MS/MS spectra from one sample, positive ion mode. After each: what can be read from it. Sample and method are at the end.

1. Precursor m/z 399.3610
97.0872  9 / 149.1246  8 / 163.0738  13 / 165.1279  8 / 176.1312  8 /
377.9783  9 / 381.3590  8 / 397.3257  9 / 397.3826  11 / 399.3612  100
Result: Tentative composition C28H47O+. A better scan would help confirm this. Retention time: 7.0 min.

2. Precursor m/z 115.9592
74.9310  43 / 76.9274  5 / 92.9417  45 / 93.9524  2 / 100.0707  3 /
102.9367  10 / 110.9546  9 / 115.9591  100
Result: Likely inorganic or metal-containing ion. Retention time: 7.5 min.

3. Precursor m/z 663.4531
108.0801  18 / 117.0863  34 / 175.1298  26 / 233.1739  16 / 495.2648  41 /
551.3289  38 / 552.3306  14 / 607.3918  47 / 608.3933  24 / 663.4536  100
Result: [M+H]+ of C42H63O4P; best candidate, uncertain: Tris(2,4-di-tert-butylphenyl)phosphate, CC(C)(C)c1ccc(OP(=O)(Oc2ccc(C(C)(C)C)cc2C(C)(C)C)Oc2ccc(C(C)(C)C)cc2C(C)(C)C)c(C(C)(C)C)c1. Likely class: Organic phosphoric acids and derivatives. Retention time: 6.4 min.
Chance of each structure for C42H63O4P [M+H]+: Tris(2,4-di-tert-butylphenyl)phosphate, CC(C)(C)c1ccc(OP(=O)(Oc2ccc(C(C)(C)C)cc2C(C)(C)C)Oc2ccc(C(C)(C)C)cc2C(C)(C)C)c(C(C)(C)C)c1, p=52%; tris(2,6-ditert-butylphenyl) phosphate, CC(C)(C)c1cccc(C(C)(C)C)c1OP(=O)(Oc1c(C(C)(C)C)cccc1C(C)(C)C)Oc1c(C(C)(C)C)cccc1C(C)(C)C, p=6%; other, p=42%
Peaks: 495.2648 C30H40O4P+; 551.3289 C34H48O4P+; 607.3918 C38H56O4P+; 663.4536 precursor

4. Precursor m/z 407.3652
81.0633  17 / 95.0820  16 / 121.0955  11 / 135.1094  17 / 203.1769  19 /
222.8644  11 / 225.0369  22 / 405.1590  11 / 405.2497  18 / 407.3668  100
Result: Composition C30H47+; not identified further. A better scan would help confirm this. Retention time: 6.4 min.

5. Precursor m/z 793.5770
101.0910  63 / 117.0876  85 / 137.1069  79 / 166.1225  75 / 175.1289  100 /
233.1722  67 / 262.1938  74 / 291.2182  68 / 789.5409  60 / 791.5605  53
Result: Tentative composition C44H83NaO8P+. This ion alone may not settle the call. Retention time: 6.3 min.

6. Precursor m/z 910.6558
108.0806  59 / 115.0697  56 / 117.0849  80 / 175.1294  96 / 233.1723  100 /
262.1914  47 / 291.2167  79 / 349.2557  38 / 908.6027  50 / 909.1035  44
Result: Low-mass fragments fit 108.0806 C7H10N+. Retention time: 6.9 min.

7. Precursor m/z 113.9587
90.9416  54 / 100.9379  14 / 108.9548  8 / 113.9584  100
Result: Likely inorganic or metal-containing ion. A better scan would help confirm this. Retention time: 7.5 min.

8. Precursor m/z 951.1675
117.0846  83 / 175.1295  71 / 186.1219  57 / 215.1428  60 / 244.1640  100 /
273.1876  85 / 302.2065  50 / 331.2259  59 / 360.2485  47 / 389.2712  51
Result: No annotation. Retention time: 7.2 min.

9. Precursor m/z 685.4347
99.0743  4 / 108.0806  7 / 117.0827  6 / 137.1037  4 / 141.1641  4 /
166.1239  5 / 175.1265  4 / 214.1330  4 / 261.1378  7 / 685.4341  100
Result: Composition C42H63NaO4P+; not identified further. This ion alone may not settle the call. Retention time: 6.4 min.

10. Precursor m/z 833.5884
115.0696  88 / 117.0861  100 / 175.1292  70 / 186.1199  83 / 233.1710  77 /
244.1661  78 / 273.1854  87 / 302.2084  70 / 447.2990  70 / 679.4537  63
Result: Tentative composition C48H83NO8P+. What was isolated is the M+1 isotope of that ion. Retention time: 6.5 min.

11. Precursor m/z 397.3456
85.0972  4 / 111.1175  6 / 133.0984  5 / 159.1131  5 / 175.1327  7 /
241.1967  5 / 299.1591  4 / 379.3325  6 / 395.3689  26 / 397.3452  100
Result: Tentative composition C28H45O+. Retention time: 6.9 min.

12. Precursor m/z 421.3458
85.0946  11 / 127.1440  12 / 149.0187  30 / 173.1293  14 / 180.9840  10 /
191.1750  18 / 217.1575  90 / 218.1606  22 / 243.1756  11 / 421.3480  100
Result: Tentative composition C30H45O+. Retention time: 6.2 min.

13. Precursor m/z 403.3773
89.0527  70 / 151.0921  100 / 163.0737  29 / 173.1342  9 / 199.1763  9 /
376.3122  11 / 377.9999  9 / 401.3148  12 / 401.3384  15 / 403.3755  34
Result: Tentative composition C24H51O4+. Much of the strong signal is not assigned to this ion. Retention time: 6.1 min.

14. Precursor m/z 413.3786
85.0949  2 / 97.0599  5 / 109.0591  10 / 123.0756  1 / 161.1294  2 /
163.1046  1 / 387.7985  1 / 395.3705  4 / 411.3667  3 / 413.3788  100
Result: Tentative composition C29H49O+. A better scan would help confirm this. Retention time: 7.2 min.

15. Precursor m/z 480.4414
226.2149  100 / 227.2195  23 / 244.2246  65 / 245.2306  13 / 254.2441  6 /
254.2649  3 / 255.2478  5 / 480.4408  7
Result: Tentative composition C30H58NO3+. A better scan would help confirm this. Retention time: 6.6 min.
Peaks: 226.2149 C14H28NO+; 244.2246 C14H30NO2+; 254.2441 C16H32NO+; 480.4408 precursor

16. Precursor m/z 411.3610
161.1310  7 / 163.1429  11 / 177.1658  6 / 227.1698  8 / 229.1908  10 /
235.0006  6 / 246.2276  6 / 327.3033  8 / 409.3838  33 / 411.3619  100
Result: Tentative composition C29H47O+. A better scan would help confirm this. Retention time: 6.6 min.

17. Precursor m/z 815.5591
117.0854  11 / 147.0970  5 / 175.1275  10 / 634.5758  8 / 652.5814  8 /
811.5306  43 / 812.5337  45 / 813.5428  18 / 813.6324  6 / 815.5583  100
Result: Tentative composition C46H81NaO8P+. This ion alone may not settle the call. Retention time: 6.3 min.

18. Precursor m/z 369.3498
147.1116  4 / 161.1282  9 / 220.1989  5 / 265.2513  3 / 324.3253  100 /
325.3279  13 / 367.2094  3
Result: Tentative composition C27H45+. A better scan would help confirm this. Retention time: 7.0 min.

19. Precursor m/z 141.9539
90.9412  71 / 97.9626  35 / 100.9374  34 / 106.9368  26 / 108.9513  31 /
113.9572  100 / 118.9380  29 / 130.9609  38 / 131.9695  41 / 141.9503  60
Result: Likely inorganic or metal-containing ion. Retention time: 7.6 min.

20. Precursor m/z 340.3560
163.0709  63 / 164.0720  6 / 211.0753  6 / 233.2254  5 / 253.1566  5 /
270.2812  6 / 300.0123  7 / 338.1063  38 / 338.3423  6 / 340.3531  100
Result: Tentative composition C22H46NO+. A better scan would help confirm this. Retention time: 6.3 min.

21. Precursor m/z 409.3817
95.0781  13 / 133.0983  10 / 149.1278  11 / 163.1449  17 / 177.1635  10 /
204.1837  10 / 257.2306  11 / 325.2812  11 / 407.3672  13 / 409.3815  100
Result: Tentative composition C30H49+. A better scan would help confirm this. Retention time: 6.6 min.

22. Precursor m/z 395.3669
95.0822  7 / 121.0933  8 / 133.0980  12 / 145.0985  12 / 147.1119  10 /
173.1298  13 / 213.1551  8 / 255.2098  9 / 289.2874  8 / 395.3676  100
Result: Tentative composition C29H47+. A better scan would help confirm this. Retention time: 6.7 min.

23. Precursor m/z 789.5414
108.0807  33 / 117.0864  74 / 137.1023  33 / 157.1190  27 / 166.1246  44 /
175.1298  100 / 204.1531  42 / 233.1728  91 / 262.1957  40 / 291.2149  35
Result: Tentative composition C46H78O8P+. This ion alone may not settle the call. Much of the strong signal is not assigned to this ion. Retention time: 6.4 min.

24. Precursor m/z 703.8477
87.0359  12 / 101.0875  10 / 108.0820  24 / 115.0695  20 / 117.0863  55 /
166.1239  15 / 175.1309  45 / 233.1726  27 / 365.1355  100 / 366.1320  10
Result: Low-mass fragments fit 108.0820 C7H10N+. Retention time: 7.0 min.

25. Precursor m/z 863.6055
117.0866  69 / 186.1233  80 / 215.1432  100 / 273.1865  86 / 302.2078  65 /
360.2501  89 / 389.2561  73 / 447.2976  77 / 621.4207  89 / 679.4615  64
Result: Unassigned. Retention time: 6.5 min.

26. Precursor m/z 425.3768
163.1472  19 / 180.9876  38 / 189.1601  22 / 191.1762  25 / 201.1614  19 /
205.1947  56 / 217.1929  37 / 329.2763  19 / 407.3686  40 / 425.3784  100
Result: Composition C30H49O+; not identified further. Retention time: 6.7 min.

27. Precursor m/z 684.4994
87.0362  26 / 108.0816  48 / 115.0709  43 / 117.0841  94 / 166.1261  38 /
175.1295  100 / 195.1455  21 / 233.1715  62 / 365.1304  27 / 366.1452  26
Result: Low-mass fragments fit 108.0816 C7H10N+. Retention time: 6.6 min.

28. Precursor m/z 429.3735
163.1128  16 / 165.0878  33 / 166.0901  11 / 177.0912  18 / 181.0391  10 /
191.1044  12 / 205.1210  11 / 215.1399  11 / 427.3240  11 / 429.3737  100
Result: Tentative composition C29H49O2+. Retention time: 7.0 min.

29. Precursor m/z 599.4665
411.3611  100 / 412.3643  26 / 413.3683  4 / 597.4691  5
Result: Tentative composition C38H63O5+. A better scan would help confirm this. Retention time: 6.6 min.
Chance of each structure for C38H62O5 [M+H]+: CCC(CCC(C)C1CCC2C3C(=O)C=C4CC(OC(=O)CCCCCCCC(=O)O)CCC4(C)C3CCC12C)C(C)C (in silico), p=10%; other, p=90%
Peaks: 411.3611 C29H47O+

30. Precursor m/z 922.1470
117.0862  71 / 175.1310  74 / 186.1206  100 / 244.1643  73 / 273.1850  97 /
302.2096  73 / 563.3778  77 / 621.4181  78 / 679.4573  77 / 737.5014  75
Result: No confident match or formula. Retention time: 6.9 min.

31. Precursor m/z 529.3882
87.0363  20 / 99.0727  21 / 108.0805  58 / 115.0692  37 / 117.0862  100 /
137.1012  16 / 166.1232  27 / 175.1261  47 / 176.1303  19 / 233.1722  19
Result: Tentative composition C33H53O5+. This ion alone may not settle the call. Much of the strong signal is not assigned to this ion. Retention time: 6.4 min.

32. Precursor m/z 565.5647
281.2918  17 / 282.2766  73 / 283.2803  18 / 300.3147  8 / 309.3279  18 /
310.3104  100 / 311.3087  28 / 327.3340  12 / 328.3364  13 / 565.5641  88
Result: [M+H]+ of C36H72N2O2; probably N-[2-(hexadecanoylamino)ethyl]octadecanamide, CCCCCCCCCCCCCCCCCC(=O)NCCNC(=O)CCCCCCCCCCCCCCC or a near isomer. Retention time: 7.3 min.
Chance of each structure for C36H72N2O2 [M+H]+: N-[2-(hexadecanoylamino)ethyl]octadecanamide, CCCCCCCCCCCCCCCCCC(=O)NCCNC(=O)CCCCCCCCCCCCCCC, p=71%; other, p=29%
Peaks: 281.2918 C18H37N2+; 282.2766 C18H36NO+; 309.3279 C20H41N2+; 310.3104 C20H40NO+; 327.3340 C20H43N2O+; 565.5641 precursor

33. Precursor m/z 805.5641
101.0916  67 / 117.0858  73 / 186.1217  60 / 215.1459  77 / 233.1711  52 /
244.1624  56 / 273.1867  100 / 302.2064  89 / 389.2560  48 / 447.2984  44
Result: Tentative composition C46H79NO8P+. What was isolated is the M+1 isotope of that ion. Retention time: 6.2 min.

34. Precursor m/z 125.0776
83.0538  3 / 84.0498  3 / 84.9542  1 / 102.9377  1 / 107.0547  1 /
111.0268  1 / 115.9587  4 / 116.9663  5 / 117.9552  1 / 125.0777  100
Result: Likely inorganic or metal-containing ion. A better scan would help confirm this. Retention time: 7.5 min.

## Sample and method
Organism: Homo sapiens
MS platform: maXis
Clinical group: healthy
Material: skin
Project: DrugMetabolism
